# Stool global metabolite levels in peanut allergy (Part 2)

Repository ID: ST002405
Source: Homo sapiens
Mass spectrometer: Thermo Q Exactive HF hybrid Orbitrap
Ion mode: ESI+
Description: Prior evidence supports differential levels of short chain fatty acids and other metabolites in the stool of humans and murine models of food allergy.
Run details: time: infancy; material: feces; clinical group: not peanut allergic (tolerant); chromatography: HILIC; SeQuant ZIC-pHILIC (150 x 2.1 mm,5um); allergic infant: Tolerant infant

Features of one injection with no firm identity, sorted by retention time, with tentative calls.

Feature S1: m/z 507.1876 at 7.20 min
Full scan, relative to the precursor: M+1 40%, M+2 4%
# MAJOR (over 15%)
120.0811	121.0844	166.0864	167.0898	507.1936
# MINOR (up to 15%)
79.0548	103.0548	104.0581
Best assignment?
Small ions: 120.0811 C8H10N+, 103.0548 C8H7+. Formula candidates: C26H27N4O7+, score 0.11.

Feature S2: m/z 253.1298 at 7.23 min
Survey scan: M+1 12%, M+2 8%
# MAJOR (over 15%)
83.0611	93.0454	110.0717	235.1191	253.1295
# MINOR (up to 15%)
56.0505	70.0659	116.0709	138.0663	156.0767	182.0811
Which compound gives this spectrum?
[M+H]+ of C11H16N4O3; a weak lead is Histidylproline, NC(Cc1c[nH]cn1)C(=O)N1CCCC1C(=O)O or something close to it. Likely class: Carboxylic acids and derivatives.
Candidates for C11H16N4O3 [M+H]+, with the chance of each: Histidylproline, NC(Cc1c[nH]cn1)C(=O)N1CCCC1C(=O)O: 0.54; Pro-His, O=C(O)C(Cc1cnc[nH]1)NC(=O)C1CCCN1: 0.03; other: 0.43
Annotated peaks: 56.0505: C3H6N+; 70.0659: C4H8N+; 83.0611: C4H7N2+; 93.0454: C5H5N2+; 110.0717: C5H8N3+; 116.0709: C5H10NO2+; 138.0663: C6H8N3O+; 156.0767: C6H10N3O2+ loss of C5H7NO; 182.0811: C9H12NO3+ loss of C2H5N3; 235.1191: C11H15N4O2+ loss of H2O; 253.1295: C11H17N4O3+ (precursor)

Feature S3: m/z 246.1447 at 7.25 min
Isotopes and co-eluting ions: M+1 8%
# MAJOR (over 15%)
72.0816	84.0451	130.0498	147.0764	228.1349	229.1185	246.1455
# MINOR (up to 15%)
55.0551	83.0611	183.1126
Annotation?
[M+H]+ of C10H19N3O4; a weak lead is H-Val-Gln-OH, CC(C)C(N)C(=O)NC(CCC(N)=O)C(=O)O or something close to it. Likely class: Carboxylic acids and derivatives.
Candidates for C10H19N3O4 [M+H]+, with the chance of each: H-Val-Gln-OH, CC(C)C(N)C(=O)NC(CCC(N)=O)C(=O)O: 0.52; other: 0.48
Annotated peaks: 55.0551: C4H7+; 72.0816: C4H10N+; 83.0611: C4H7N2+; 84.0451: C4H6NO+; 130.0498: C5H8NO3+; 147.0764: C5H11N2O3+ loss of C5H9NO; 183.1126: C9H15N2O2+ loss of CH5NO2; 228.1349: C10H18N3O3+ loss of H2O; 229.1185: C10H17N2O4+ loss of NH3; 246.1455: C10H20N3O4+ (precursor)

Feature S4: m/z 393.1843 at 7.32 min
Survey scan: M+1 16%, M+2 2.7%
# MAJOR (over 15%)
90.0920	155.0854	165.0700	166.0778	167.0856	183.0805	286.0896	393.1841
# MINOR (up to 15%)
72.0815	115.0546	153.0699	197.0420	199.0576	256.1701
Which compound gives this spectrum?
Small ions: 155.0854 C12H11+, 115.0546 C9H7+, 90.0920 C4H12NO+, 72.0815 C4H10N+. Formula candidates: C20H29N2O4S+, score 0.45.

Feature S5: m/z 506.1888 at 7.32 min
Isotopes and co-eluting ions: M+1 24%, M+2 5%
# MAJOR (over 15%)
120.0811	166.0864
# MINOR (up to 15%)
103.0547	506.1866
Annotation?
Formula candidates: C21H32NO13+, score 0.64. If right, neutral C21H28O13, [M+NH4]+. Assuming C21H32NO13+: assigned ions: 166.0864 C9H12NO2+, 103.0547 C8H7+.

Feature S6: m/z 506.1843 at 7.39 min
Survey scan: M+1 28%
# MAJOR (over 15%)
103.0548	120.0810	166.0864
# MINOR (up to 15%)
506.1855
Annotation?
Formula candidates: C19H33NNaO13+, score 0.60; C25H32NO8S+, score 0.35. If right, neutral C19H33NO13, [M+Na]+. Assuming C19H33NNaO13+: fragment formulas: 166.0864 C9H12NO2+, 120.0810 C8H10N+, 103.0548 C8H7+.

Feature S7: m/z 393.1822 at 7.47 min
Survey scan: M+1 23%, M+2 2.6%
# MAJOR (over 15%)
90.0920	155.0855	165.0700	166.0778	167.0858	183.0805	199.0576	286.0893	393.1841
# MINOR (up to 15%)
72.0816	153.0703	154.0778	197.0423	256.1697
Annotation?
Small ions: 155.0855 C12H11+, 90.0920 C4H12NO+, 72.0816 C4H10N+.

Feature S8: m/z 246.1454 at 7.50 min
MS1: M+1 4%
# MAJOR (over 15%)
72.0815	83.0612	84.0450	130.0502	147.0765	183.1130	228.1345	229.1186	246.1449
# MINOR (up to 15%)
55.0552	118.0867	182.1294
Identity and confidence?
[M+H]+ of C10H19N3O4; a weak lead is H-Val-Gln-OH, CC(C)C(N)C(=O)NC(CCC(N)=O)C(=O)O or something close to it. Likely class: Carboxylic acids and derivatives.
Candidates for C10H19N3O4 [M+H]+, with the chance of each: H-Val-Gln-OH, CC(C)C(N)C(=O)NC(CCC(N)=O)C(=O)O: 0.52; other: 0.48
Annotated peaks: 55.0552: C4H7+; 72.0815: C4H10N+; 83.0612: C4H7N2+; 84.0450: C4H6NO+; 118.0867: C5H12NO2+; 130.0502: C5H8NO3+; 147.0765: C5H11N2O3+ loss of C5H9NO; 182.1294: C9H16N3O+ loss of CH2O2 + H2O; 183.1130: C9H15N2O2+ loss of CH5NO2; 228.1345: C10H18N3O3+ loss of H2O; 229.1186: C10H17N2O4+ loss of NH3; 246.1449: C10H20N3O4+ (precursor)

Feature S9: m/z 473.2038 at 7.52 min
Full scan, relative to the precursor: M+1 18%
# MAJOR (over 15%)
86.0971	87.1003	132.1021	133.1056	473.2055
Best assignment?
Small ions: 132.1021 C6H14NO2+, 86.0971 C5H12N+.

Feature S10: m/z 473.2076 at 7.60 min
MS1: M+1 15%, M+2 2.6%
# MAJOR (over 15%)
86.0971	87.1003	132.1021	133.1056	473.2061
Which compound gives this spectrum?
Small ions: 132.1021 C6H14NO2+, 86.0971 C5H12N+.

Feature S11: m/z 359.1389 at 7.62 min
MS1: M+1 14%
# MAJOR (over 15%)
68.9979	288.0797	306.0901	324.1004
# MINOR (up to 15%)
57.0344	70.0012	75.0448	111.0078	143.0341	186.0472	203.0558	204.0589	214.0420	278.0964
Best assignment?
Small ions: 111.0078 C5H3O3+, 75.0448 C3H7O2+, 57.0344 C3H5O+. Formula candidates: C14H23N4O5S+, score 0.08.

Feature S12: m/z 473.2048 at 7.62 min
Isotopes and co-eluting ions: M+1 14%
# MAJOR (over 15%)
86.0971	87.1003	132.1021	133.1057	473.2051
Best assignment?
Small ions: 132.1021 C6H14NO2+, 86.0971 C5H12N+.

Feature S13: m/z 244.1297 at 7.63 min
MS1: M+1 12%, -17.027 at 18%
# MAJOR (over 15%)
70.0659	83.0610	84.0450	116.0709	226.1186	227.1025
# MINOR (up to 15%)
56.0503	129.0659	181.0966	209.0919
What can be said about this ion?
[M+H]+ of C10H17N3O4; a weak lead is glutaminylproline, NC(=O)CCC(N)C(=O)N1CCCC1C(=O)O or something close to it. Likely class: Carboxylic acids and derivatives.
Candidates for C10H17N3O4 [M+H]+, with the chance of each: glutaminylproline, NC(=O)CCC(N)C(=O)N1CCCC1C(=O)O: 0.40; other: 0.60
Annotated peaks: 56.0503: C3H6N+; 70.0659: C4H8N+; 83.0610: C4H7N2+; 84.0450: C4H6NO+; 116.0709: C5H10NO2+; 129.0659: C5H9N2O2+; 181.0966: C9H13N2O2+ loss of CH5NO2; 209.0919: C10H13N2O3+ loss of H2O + NH3; 226.1186: C10H16N3O3+ loss of H2O; 227.1025: C10H15N2O4+ loss of NH3

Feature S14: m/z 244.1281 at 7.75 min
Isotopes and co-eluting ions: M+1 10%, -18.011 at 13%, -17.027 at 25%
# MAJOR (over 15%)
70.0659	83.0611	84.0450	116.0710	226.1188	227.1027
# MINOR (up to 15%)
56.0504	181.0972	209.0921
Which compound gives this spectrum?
[M+H]+ of C10H17N3O4; a weak lead is glutaminylproline, NC(=O)CCC(N)C(=O)N1CCCC1C(=O)O or something close to it. Likely class: Carboxylic acids and derivatives.
Candidates for C10H17N3O4 [M+H]+, with the chance of each: glutaminylproline, NC(=O)CCC(N)C(=O)N1CCCC1C(=O)O: 0.40; other: 0.60
Annotated peaks: 56.0504: C3H6N+; 70.0659: C4H8N+; 83.0611: C4H7N2+; 84.0450: C4H6NO+; 116.0710: C5H10NO2+; 181.0972: C9H13N2O2+ loss of CH5NO2; 209.0921: C10H13N2O3+ loss of H2O + NH3; 226.1188: C10H16N3O3+ loss of H2O; 227.1027: C10H15N2O4+ loss of NH3

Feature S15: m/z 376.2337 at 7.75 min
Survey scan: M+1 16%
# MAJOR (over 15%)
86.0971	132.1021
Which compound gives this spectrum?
Formula candidates: C18H34NO7+, score 0.87. Assuming C18H34NO7+: fragments: 132.1021 C6H14NO2+, 86.0971 C5H12N+.

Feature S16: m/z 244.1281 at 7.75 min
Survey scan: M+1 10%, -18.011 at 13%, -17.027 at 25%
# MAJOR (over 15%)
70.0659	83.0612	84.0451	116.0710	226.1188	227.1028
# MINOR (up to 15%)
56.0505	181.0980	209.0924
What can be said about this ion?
[M+H]+ of C10H17N3O4; a weak lead is glutaminylproline, NC(=O)CCC(N)C(=O)N1CCCC1C(=O)O or something close to it. Likely class: Carboxylic acids and derivatives.
Candidates for C10H17N3O4 [M+H]+, with the chance of each: glutaminylproline, NC(=O)CCC(N)C(=O)N1CCCC1C(=O)O: 0.40; other: 0.60
Annotated peaks: 56.0505: C3H6N+; 70.0659: C4H8N+; 83.0612: C4H7N2+; 84.0451: C4H6NO+; 116.0710: C5H10NO2+; 181.0980: C9H13N2O2+ loss of CH5NO2; 209.0924: C10H13N2O3+ loss of H2O + NH3; 226.1188: C10H16N3O3+ loss of H2O; 227.1028: C10H15N2O4+ loss of NH3

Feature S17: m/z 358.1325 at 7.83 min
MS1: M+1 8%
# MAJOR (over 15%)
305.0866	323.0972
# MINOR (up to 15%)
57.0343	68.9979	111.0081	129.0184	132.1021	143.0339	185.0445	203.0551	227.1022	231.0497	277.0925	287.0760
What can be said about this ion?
[M+NH4]+ of C12H20O11; a weak lead is O=C(CC(O)(CC(=O)OCC(O)CO)C(=O)O)OCC(O)CO or something close to it.
Candidates for C12H20O11 [M+NH4]+, with the chance of each: O=C(CC(O)(CC(=O)OCC(O)CO)C(=O)O)OCC(O)CO: 0.41; O=C(O)CC(O)(CC(=O)OCC(O)CO)C(=O)OCC(O)CO: 0.12; other: 0.47
Annotated peaks: 57.0343: C3H5O+; 68.9979: C3HO2+; 111.0081: C5H3O3+; 129.0184: C5H5O4+; 143.0339: C6H7O4+; 185.0445: C8H9O5+; 231.0497: C9H11O7+; 277.0925: C11H17O8+ loss of CH7NO3; 287.0760: C12H15O8+ loss of H9NO3; 305.0866: C12H17O9+ loss of 2 H2O + NH3; 323.0972: C12H19O10+ loss of H2O + NH3

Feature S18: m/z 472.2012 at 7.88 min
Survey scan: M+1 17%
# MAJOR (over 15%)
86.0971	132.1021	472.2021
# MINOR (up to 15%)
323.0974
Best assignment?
Small ions: 132.1021 C6H14NO2+, 86.0971 C5H12N+. Formula candidates: C18H34NO13+, score 0.32.

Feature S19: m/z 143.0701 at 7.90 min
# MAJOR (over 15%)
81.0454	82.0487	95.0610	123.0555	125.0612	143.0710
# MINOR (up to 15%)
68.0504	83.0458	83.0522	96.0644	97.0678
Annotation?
Best ion formula, uncertain: C7H11O3+. Possibly formed in the source. Some main peaks are unassigned, so the spectrum may be mixed.

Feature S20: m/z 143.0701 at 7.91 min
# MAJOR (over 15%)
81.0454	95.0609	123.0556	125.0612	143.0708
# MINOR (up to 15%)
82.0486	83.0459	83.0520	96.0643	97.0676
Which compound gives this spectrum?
Best ion formula, uncertain: C7H11O3+. Possibly formed in the source. Some main peaks are unassigned, so the spectrum may be mixed.

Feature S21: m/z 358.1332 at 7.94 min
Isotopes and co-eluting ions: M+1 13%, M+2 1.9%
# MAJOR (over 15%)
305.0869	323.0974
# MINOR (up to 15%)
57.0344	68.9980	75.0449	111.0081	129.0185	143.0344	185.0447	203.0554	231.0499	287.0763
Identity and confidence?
[M+NH4]+ of C12H20O11; a weak lead is O=C(CC(O)(CC(=O)OCC(O)CO)C(=O)O)OCC(O)CO or something close to it.
Candidates for C12H20O11 [M+NH4]+, with the chance of each: O=C(CC(O)(CC(=O)OCC(O)CO)C(=O)O)OCC(O)CO: 0.41; O=C(O)CC(O)(CC(=O)OCC(O)CO)C(=O)OCC(O)CO: 0.12; other: 0.47
Annotated peaks: 57.0344: C3H5O+; 68.9980: C3HO2+; 75.0449: C3H7O2+; 111.0081: C5H3O3+; 129.0185: C5H5O4+; 143.0344: C6H7O4+; 185.0447: C8H9O5+; 231.0499: C9H11O7+; 287.0763: C12H15O8+ loss of H9NO3; 305.0869: C12H17O9+ loss of 2 H2O + NH3; 323.0974: C12H19O10+ loss of H2O + NH3

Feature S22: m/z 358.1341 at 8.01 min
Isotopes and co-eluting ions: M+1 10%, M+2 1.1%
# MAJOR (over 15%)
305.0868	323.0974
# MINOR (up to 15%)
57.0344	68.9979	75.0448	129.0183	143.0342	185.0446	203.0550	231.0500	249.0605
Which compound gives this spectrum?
[M+NH4]+ of C12H20O11; a weak lead is O=C(CC(O)(CC(=O)OCC(O)CO)C(=O)O)OCC(O)CO or something close to it.
Candidates for C12H20O11 [M+NH4]+, with the chance of each: O=C(CC(O)(CC(=O)OCC(O)CO)C(=O)O)OCC(O)CO: 0.41; O=C(O)CC(O)(CC(=O)OCC(O)CO)C(=O)OCC(O)CO: 0.12; other: 0.47
Annotated peaks: 57.0344: C3H5O+; 68.9979: C3HO2+; 75.0448: C3H7O2+; 129.0183: C5H5O4+; 143.0342: C6H7O4+; 185.0446: C8H9O5+; 231.0500: C9H11O7+; 249.0605: C9H13O8+; 305.0868: C12H17O9+ loss of 2 H2O + NH3; 323.0974: C12H19O10+ loss of H2O + NH3

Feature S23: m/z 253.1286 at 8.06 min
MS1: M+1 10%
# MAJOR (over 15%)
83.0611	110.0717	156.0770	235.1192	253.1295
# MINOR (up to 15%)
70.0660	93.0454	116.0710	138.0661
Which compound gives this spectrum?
[M+H]+ of C11H16N4O3; a weak lead is Histidylproline, NC(Cc1c[nH]cn1)C(=O)N1CCCC1C(=O)O or something close to it. Likely class: Carboxylic acids and derivatives.
Candidates for C11H16N4O3 [M+H]+, with the chance of each: Histidylproline, NC(Cc1c[nH]cn1)C(=O)N1CCCC1C(=O)O: 0.54; Pro-His, O=C(O)C(Cc1cnc[nH]1)NC(=O)C1CCCN1: 0.03; other: 0.43
Annotated peaks: 70.0660: C4H8N+; 83.0611: C4H7N2+; 93.0454: C5H5N2+; 110.0717: C5H8N3+; 116.0710: C5H10NO2+; 138.0661: C6H8N3O+; 156.0770: C6H10N3O2+ loss of C5H7NO; 235.1192: C11H15N4O2+ loss of H2O; 253.1295: C11H17N4O3+ (precursor)

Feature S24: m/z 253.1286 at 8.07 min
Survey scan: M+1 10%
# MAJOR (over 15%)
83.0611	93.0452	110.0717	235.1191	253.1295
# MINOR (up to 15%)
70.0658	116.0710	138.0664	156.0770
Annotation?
[M+H]+ of C11H16N4O3; a weak lead is Histidylproline, NC(Cc1c[nH]cn1)C(=O)N1CCCC1C(=O)O or something close to it. Likely class: Carboxylic acids and derivatives.
Candidates for C11H16N4O3 [M+H]+, with the chance of each: Histidylproline, NC(Cc1c[nH]cn1)C(=O)N1CCCC1C(=O)O: 0.54; Pro-His, O=C(O)C(Cc1cnc[nH]1)NC(=O)C1CCCN1: 0.03; other: 0.43
Annotated peaks: 70.0658: C4H8N+; 83.0611: C4H7N2+; 93.0452: C5H5N2+; 110.0717: C5H8N3+; 116.0710: C5H10NO2+; 138.0664: C6H8N3O+; 156.0770: C6H10N3O2+ loss of C5H7NO; 235.1191: C11H15N4O2+ loss of H2O; 253.1295: C11H17N4O3+ (precursor)

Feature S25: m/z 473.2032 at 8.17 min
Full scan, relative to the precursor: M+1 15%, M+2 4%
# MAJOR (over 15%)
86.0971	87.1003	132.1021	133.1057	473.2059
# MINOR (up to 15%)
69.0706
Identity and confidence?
Small ions: 132.1021 C6H14NO2+, 86.0971 C5H12N+, 69.0706 C5H9+.

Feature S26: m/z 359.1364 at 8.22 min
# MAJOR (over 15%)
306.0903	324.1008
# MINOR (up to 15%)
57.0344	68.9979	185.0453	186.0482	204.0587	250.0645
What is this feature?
Best ion formula, uncertain: C12H24NO11+. The selected precursor is its M+1 isotope peak. The spectrum may be mixed.

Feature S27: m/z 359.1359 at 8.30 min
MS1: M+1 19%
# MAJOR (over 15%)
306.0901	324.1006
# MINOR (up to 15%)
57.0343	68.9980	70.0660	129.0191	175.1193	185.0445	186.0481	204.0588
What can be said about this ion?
Best ion formula, uncertain: C12H24NO11+. The selected precursor is its M+1 isotope peak.

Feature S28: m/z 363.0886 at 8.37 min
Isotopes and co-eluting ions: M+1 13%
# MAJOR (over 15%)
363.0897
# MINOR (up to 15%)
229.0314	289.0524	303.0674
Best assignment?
Likely formula C12H20O11 ([M+Na]+, ion C12H20NaO11+). Another ion of the same compound would help confirm this.
Annotated peaks: 229.0314: C7H10NaO7+; 289.0524: C9H14NaO9+ loss of C3H6O2; 363.0897: C12H20NaO11+ (precursor)

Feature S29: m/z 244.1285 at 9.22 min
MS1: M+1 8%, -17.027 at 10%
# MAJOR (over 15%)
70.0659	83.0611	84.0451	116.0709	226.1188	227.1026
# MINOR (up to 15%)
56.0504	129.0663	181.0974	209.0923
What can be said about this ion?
[M+H]+ of C10H17N3O4; a weak lead is glutaminylproline, NC(=O)CCC(N)C(=O)N1CCCC1C(=O)O or something close to it. Likely class: Carboxylic acids and derivatives.
Candidates for C10H17N3O4 [M+H]+, with the chance of each: glutaminylproline, NC(=O)CCC(N)C(=O)N1CCCC1C(=O)O: 0.37; other: 0.63
Annotated peaks: 56.0504: C3H6N+; 70.0659: C4H8N+; 83.0611: C4H7N2+; 84.0451: C4H6NO+; 116.0709: C5H10NO2+; 129.0663: C5H9N2O2+; 181.0974: C9H13N2O2+ loss of CH5NO2; 209.0923: C10H13N2O3+ loss of H2O + NH3; 226.1188: C10H16N3O3+ loss of H2O; 227.1026: C10H15N2O4+ loss of NH3
